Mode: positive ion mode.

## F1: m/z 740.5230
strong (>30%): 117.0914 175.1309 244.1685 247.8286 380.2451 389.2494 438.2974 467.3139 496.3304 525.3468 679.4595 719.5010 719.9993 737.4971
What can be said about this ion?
Best ion formula, uncertain: C41H75NO8P+. Elutes at 509 s.

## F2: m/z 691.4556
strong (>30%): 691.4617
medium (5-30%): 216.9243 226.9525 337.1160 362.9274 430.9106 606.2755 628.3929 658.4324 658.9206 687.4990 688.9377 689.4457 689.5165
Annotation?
Unassigned. Elutes at 496 s.

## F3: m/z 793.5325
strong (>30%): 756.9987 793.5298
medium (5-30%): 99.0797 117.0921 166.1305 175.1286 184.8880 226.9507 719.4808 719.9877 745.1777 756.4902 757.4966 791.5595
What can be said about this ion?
Not annotated. Elutes at 525 s.

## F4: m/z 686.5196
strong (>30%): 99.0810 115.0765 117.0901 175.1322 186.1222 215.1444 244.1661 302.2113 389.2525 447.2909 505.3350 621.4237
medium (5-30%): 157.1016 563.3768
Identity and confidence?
Low-mass fragments fit 157.1016 C12H13+, 99.0810 C6H11O+. Elutes at 482 s.

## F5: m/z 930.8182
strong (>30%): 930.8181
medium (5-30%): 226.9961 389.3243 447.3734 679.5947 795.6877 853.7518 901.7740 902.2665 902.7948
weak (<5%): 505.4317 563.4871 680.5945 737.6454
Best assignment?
Unassigned. Elutes at 569 s.

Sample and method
Source: Homo sapiens
Acquired on: maXis
Preparation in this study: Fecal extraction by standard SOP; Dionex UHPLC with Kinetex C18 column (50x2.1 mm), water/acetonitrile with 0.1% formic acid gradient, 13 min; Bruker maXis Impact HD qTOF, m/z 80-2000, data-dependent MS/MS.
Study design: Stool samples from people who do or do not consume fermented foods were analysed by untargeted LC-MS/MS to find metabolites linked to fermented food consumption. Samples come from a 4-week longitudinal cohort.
Sample metadata: material: feces
Data set: Danone fermentation study
Accession: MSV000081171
